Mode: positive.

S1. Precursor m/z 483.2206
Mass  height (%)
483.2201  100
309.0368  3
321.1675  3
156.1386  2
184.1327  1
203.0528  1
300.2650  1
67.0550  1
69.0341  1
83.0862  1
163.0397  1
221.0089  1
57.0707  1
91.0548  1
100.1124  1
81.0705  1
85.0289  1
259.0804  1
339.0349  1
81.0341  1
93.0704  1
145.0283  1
Precursor loses C6H10O5 to 321.1675. By mass alone: 156.1386 C9H18NO+, 100.1124 C6H14N+, 93.0704 C7H9+, 91.0548 C7H7+, 85.0289 C4H5O2+, 81.0341 C5H5O+, 69.0341 C4H5O+. Formula: undetermined. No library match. Collision energy 27.5.

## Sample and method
Species named by the depositors: Persicaria chinensis
Mass spectrometer: Q Exactive
Dataset: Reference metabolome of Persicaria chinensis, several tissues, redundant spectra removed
